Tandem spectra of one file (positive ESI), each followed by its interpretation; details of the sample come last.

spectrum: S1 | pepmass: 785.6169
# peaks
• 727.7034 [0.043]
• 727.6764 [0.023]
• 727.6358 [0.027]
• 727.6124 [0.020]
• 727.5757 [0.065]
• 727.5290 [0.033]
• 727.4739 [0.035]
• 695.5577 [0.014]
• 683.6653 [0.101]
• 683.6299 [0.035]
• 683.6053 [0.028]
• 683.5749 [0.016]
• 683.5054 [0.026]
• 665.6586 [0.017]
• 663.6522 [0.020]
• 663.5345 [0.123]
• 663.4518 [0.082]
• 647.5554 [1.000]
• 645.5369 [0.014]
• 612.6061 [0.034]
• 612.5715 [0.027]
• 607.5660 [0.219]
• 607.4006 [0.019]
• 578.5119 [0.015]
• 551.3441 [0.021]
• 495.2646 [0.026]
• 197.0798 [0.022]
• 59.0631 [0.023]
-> Tentatively the lipid PC O-36:4 (C44H82NO7P, [M+NH4]+). This scan alone may not settle the call. Eluted at 8.8 min.
Assigned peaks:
  727.5757 C41H80N2O6P+ loss of C3H6O

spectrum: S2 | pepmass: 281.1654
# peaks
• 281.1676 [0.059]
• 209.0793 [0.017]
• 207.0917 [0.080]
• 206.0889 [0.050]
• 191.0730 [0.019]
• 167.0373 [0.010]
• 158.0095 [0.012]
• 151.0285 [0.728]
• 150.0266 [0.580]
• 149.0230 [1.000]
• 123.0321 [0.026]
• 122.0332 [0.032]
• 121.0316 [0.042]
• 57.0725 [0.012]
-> Composition C16H23O4+; not identified further. What was isolated is the M+2 isotope of that ion. Eluted at 8.6 min.

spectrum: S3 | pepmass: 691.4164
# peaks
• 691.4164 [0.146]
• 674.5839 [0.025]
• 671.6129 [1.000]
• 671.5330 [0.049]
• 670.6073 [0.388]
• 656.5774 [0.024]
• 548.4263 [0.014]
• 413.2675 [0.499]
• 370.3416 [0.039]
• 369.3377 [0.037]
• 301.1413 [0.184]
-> Ion formula probably C40H60NaO8+. Some main peaks are unassigned, so the spectrum may be mixed. Eluted at 8.5 min.

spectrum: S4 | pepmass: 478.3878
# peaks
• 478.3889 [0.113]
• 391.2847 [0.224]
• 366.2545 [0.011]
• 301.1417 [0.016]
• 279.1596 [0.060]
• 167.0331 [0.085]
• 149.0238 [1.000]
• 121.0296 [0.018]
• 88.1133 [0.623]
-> Ion formula probably C29H52NO4+. Eluted at 8.8 min.
Assigned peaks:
  149.0238 C8H5O3+
  167.0331 C8H7O4+
  279.1596 C16H23O4+ loss of C13H29N
  391.2847 C24H39O4+ loss of C5H13N
  478.3889 C29H52NO4+ precursor

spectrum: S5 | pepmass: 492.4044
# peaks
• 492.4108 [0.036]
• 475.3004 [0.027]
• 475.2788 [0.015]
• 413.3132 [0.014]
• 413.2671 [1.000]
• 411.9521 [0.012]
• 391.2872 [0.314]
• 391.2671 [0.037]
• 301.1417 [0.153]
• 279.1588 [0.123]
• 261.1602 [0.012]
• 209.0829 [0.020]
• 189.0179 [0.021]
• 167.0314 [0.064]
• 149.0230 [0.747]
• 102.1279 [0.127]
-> Composition C30H54NO4+; not identified further. This scan alone may not settle the call. Eluted at 8.6 min.
Assigned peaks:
  102.1279 C6H16N+
  149.0230 C8H5O3+
  279.1588 C16H23O4+
  391.2872 C24H39O4+ loss of C6H15N
  492.4108 C30H54NO4+ precursor

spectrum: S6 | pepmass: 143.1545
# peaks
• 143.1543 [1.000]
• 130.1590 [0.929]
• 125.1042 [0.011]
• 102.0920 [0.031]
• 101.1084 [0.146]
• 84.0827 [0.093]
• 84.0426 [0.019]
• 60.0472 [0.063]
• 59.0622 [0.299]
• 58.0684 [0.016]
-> Ion formula probably C8H19N2+. This scan alone may not settle the call. Eluted at 8.6 min.

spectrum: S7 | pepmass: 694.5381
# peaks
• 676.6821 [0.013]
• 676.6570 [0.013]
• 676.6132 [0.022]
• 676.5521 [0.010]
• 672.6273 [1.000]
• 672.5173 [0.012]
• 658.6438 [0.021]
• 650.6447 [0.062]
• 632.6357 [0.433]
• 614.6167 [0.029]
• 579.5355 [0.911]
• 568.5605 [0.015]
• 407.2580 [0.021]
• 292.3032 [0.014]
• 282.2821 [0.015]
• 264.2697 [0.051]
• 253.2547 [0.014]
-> Composition C37H77NO8P+; not identified further. Some main peaks are unassigned, so the spectrum may be mixed. Eluted at 8.9 min.

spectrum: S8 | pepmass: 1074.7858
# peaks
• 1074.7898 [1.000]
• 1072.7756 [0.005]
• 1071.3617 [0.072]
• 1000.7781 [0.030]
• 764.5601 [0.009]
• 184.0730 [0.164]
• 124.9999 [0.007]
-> Tentatively the lipid PC 58:12 (C66H108NO8P, [M+H]+). This ion alone may not settle the call. Eluted at 8.7 min.
Assigned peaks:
  124.9999 C2H6O4P+
  184.0730 C5H15NO4P+
  1074.7898 C66H109NO8P+ precursor

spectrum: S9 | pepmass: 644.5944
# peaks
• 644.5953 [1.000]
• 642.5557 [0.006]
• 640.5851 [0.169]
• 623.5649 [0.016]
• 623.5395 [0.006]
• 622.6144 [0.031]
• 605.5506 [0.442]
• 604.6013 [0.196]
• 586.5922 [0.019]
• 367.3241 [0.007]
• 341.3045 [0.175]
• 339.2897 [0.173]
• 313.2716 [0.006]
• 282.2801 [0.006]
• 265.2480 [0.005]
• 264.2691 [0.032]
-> Ion formula probably C40H79NNaO3+. Eluted at 8.4 min.

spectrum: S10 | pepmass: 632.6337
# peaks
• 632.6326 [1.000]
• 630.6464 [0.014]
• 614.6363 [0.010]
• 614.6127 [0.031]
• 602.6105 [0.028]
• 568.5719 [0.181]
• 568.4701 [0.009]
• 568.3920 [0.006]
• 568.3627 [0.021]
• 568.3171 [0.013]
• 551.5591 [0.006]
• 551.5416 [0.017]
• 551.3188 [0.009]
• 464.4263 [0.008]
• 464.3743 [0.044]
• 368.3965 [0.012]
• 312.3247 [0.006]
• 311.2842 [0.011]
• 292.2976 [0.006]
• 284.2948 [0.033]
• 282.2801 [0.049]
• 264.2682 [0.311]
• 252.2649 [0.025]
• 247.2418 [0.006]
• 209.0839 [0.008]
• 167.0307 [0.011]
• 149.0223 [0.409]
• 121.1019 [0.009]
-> Ion formula probably C42H82NO2+. Eluted at 8.9 min.

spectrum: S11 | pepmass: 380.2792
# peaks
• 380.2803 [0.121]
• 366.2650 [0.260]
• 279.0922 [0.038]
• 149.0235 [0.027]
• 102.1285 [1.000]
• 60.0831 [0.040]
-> Ion formula probably C22H38NO4+. Class: Benzene and substituted derivatives. Eluted at 8.5 min.
Assigned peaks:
  102.1285 C6H16N+
  366.2650 C21H36NO4+ loss of CH2
  380.2803 C22H38NO4+ precursor
Structure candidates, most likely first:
  0.09 CCCCCCNC(=O)OOC(C)Oc1ccc(C(C(C)C)C(C)C)cc1 as [M+H]+
  0.06 CCC(C)(C)C(O)(C(=O)OCC[N+](CC)(CC)CC)c1ccc(OC)cc1 as [M]+
  0.85 none of these

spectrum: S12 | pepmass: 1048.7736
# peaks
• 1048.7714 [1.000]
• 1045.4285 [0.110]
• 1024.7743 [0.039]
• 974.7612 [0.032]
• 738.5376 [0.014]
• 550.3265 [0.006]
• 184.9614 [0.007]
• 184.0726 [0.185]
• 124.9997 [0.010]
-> Ion formula probably C64H107NO8P+. Eluted at 8.6 min.
Assigned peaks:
  124.9997 C2H6O4P+
  184.0726 C5H15NO4P+
  1048.7714 C64H107NO8P+ precursor

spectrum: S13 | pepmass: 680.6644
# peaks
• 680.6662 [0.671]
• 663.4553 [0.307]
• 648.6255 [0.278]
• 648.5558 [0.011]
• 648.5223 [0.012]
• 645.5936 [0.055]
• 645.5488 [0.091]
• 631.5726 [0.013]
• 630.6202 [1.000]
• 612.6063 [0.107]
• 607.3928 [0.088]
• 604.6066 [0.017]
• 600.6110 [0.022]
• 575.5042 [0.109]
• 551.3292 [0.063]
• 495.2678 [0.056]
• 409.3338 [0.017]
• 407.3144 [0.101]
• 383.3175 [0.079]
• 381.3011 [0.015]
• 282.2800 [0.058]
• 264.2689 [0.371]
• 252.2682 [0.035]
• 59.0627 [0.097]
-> Reads as inorganic or metal-containing ion. This scan alone may not settle the call. Eluted at 8.4 min.

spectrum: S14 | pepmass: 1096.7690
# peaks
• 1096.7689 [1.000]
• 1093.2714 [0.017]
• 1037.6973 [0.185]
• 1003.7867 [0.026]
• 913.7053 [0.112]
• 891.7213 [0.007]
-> Likely formula C66H108NO8P ([M+Na]+, ion C66H108NNaO8P+). Class: Glycerophospholipids. Eluted at 8.7 min.
Assigned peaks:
  1003.7867 C64H108O6P+ loss of C2NNaO2
  1037.6973 C63H99NaO8P+ loss of C3H9N
  1096.7689 C66H108NNaO8P+ precursor

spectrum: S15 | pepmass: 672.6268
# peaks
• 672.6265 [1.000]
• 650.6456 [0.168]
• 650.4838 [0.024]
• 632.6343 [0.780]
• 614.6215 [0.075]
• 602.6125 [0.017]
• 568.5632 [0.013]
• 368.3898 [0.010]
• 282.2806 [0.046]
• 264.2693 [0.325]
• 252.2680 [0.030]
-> Likely formula C42H83NO3 ([M+Na]+, ion C42H83NNaO3+). Class: Sphingolipids. Eluted at 8.9 min.
Assigned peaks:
  264.2693 C18H34N+
  282.2806 C18H36NO+
  672.6265 C42H83NNaO3+ precursor

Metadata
Species: Mus musculus
Run details: material: retinal tissue; genotype: wild type; time: 1 year old
Project: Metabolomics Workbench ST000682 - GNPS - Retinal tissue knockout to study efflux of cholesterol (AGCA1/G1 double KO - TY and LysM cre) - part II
